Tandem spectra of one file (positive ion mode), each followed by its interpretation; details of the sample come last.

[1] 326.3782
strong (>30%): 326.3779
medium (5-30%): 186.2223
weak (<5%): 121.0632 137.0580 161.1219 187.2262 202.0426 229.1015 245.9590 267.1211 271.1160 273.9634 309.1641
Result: The ion is C22H48N+. A better scan would help confirm this. Retention time: 730 s.

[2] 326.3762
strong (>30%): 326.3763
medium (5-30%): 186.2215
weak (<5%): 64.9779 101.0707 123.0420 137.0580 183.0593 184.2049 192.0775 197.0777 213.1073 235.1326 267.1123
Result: Likely formula C22H48N ([M]+, ion C22H48N+). Retention time: 748 s.

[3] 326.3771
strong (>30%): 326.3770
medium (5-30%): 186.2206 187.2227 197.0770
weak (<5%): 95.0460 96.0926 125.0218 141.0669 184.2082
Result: [M]+ of C22H48N; a weak lead is Didecyl-dimethylammonium, CCCCCCCCCC[N+](C)(C)CCCCCCCCCC or something close to it. Retention time: 691 s.

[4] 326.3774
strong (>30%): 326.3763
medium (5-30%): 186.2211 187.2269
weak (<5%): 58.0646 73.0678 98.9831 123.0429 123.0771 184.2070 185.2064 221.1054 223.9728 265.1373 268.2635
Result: [M]+ of C22H48N; a weak lead is Didecyl-dimethylammonium, CCCCCCCCCC[N+](C)(C)CCCCCCCCCC or something close to it. Retention time: 685 s.

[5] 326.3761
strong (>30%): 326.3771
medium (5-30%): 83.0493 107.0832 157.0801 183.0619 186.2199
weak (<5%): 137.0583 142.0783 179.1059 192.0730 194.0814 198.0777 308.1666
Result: [M]+ of C22H48N; a weak lead is Didecyl-dimethylammonium, CCCCCCCCCC[N+](C)(C)CCCCCCCCCC or something close to it. Retention time: 715 s.

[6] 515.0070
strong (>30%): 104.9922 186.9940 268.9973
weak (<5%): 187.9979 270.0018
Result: Likely salt cluster ion: C12H18O12Na7+. Retention time: 763 s.

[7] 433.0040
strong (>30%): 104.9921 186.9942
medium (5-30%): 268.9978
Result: Likely salt cluster ion: C10H15O10Na6+. Retention time: 763 s.

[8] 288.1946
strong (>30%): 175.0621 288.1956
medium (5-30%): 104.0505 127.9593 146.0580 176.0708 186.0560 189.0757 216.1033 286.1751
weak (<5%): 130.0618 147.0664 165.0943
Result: The ion is C18H26NO2+. A better scan would help confirm this. Retention time: 687 s.

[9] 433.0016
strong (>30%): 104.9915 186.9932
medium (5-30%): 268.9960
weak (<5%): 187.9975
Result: Likely salt cluster ion: C10H15O10Na6+. Retention time: 761 s.

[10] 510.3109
strong (>30%): 132.0801 [C9H10N+] 510.3114 [precursor]
medium (5-30%): 133.0845 136.0387 [C7H6NO2+] 193.0822 248.1652 295.1128 398.1867 [C25H24N3O2+] 508.4484
weak (<5%): 108.0548 [C5H6N3+] 131.0672 175.0857 [C10H11N2O+] 175.1110 [C12H15O+] 221.2294 249.1638 [C19H21+] 250.1660 [C14H22N2O2+•] 253.1404 279.1583 280.0897 293.1648 [C19H21N2O+] 399.1905
Result: Likely formula C33H39N3O2 ([M+H]+, ion C33H40N3O2+). Retention time: 684 s.
Candidates for C33H39N3O2 [M+H]+, with the chance of each: Cyasorb, CCCCCCCCOc1ccc(-c2nc(-c3ccc(C)cc3C)nc(-c3ccc(C)cc3C)n2)c(O)c1 0.30; CCCCCCCCOc1cccc(Oc2nc(-c3ccc(C)cc3C)nc(-c3ccc(C)cc3C)n2)c1 0.06; CCCCCCCCOc1ccc(-c2nc(-c3cc(C)cc(C)c3)nc(-c3cc(C)cc(C)c3)n2)c(O)c1 0.05; Cc1ccc(-c2nc(-c3ccc(C)cc3C)nc(-c3ccc(OCCCCCC(C)C)cc3O)n2)c(C)c1 0.04; something else 0.55

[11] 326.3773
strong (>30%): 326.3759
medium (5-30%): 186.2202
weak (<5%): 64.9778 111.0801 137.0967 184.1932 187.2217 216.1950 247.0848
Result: The ion is C22H48N+. A better scan would help confirm this. Retention time: 744 s.

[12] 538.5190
strong (>30%): 264.2683 [C18H34N+]
medium (5-30%): 252.2673 [C17H34N+] 253.2715 265.2711 282.2748 520.5098
weak (<5%): 109.1001 [C8H13+] 123.1162 177.0874 222.1084 254.2717 256.2663 266.2767 398.1796 502.4967 521.5113
Result: Likely the lipid Cer 34:1;O2 (C34H67NO3, [M+H]+). A better scan would help confirm this. Retention time: 732 s.

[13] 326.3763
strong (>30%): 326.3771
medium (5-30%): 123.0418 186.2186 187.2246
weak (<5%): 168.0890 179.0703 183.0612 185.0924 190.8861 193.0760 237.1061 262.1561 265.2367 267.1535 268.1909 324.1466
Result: Best ion formula, uncertain: C22H48N+. Retention time: 746 s.

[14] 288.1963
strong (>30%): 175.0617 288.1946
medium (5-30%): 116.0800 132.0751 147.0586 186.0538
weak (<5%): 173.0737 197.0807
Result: Best ion formula, uncertain: C18H26NO2+. A better scan would help confirm this. Retention time: 689 s.

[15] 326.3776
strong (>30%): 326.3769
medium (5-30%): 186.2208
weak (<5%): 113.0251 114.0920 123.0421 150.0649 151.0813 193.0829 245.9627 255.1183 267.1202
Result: [M]+ of C22H48N; a weak lead is Didecyl-dimethylammonium, CCCCCCCCCC[N+](C)(C)CCCCCCCCCC or something close to it. Retention time: 728 s.

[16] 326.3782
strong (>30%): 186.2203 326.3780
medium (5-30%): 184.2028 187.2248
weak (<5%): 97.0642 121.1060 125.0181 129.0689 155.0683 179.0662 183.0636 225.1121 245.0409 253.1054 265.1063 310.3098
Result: The ion is C22H48N+. A better scan would help confirm this. Retention time: 706 s.

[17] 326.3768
strong (>30%): 186.2215 [C12H28N+] 326.3757 [precursor]
medium (5-30%): 255.1209
weak (<5%): 71.0846 [C5H11+] 155.0647 178.9740 187.2239 193.0853 197.0807 207.0971 242.1514 286.9908
Result: [M]+ of C22H48N; a weak lead is Didecyl-dimethylammonium, CCCCCCCCCC[N+](C)(C)CCCCCCCCCC or something close to it. Retention time: 689 s.
Candidates for C22H48N [M]+, with the chance of each: Didecyl-dimethylammonium, CCCCCCCCCC[N+](C)(C)CCCCCCCCCC 0.56; something else 0.44

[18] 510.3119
strong (>30%): 132.0806 [C9H10N+] 136.0379 [C7H6NO2+] 248.1632 [C15H22NO2+] 510.3104 [precursor]
medium (5-30%): 137.0405 281.1343 352.2243 [C23H30NO2+] 398.1876 508.4475
weak (<5%): 133.0791 167.0683 169.0498 175.1463 181.0798 181.1222 [C11H17O2+] 233.1140 249.1614 273.1955 [C17H25N2O+] 295.1120 [C22H15O+] 307.1487 399.1793 437.1773
Result: Likely formula C33H39N3O2 ([M+H]+, ion C33H40N3O2+). A better scan would help confirm this. Retention time: 686 s.
Candidates for C33H39N3O2 [M+H]+, with the chance of each: Cyasorb, CCCCCCCCOc1ccc(-c2nc(-c3ccc(C)cc3C)nc(-c3ccc(C)cc3C)n2)c(O)c1 0.30; CCCCCCCCOc1ccc(-c2nc(-c3cc(C)ccc3C)nc(-c3cc(C)ccc3C)n2)c(O)c1 0.10; Cc1ccc(-c2nc(-c3ccc(C)cc3C)nc(-c3ccc(OCCCCCC(C)C)cc3O)n2)c(C)c1 0.08; CCCCCCCCOc1ccc(-c2nc(-c3c(C)cccc3C)nc(-c3c(C)cccc3C)n2)c(O)c1 0.03; something else 0.49

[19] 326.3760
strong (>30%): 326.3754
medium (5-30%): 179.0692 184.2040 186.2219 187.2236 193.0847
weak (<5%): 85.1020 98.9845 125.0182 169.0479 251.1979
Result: [M]+ of C22H48N; a weak lead is Didecyl-dimethylammonium, CCCCCCCCCC[N+](C)(C)CCCCCCCCCC or something close to it. Retention time: 726 s.

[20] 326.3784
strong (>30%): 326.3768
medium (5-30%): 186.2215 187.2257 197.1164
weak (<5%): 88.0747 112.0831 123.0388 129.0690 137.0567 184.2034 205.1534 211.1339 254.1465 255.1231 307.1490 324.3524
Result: The ion is C22H48N+. A better scan would help confirm this. Retention time: 688 s.

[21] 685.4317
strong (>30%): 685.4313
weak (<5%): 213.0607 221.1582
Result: The ion is C42H63NaO4P+. This ion alone may not settle the call. Retention time: 716 s.

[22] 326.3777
strong (>30%): 186.2213 [C12H28N+] 326.3771 [precursor]
medium (5-30%): 255.1239
weak (<5%): 121.0614 137.1307 150.1020 150.1350 155.0843 183.0609 193.0872 211.0988 223.0552 237.1141
Result: [M]+ of C22H48N; a weak lead is Didecyl-dimethylammonium, CCCCCCCCCC[N+](C)(C)CCCCCCCCCC or something close to it. Likely class: Organonitrogen compounds. Retention time: 708 s.
Candidates for C22H48N [M]+, with the chance of each: Didecyl-dimethylammonium, CCCCCCCCCC[N+](C)(C)CCCCCCCCCC 0.33; something else 0.67

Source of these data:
Sample origin: Pseudomonas aeruginosa
Instrument: impact
Study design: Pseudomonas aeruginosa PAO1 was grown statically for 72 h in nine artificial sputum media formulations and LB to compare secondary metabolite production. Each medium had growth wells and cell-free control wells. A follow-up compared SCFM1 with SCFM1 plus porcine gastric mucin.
Run details: setting: static 24-well plate, 37 C; porcine gastric mucin % w/v: 1; medium: Cordwell artificial sputum medium; time: 72 h; strain: PAO1
Project: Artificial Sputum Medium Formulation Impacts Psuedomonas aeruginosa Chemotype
Keywords: artificial sputum medium, ASM, Biofilm
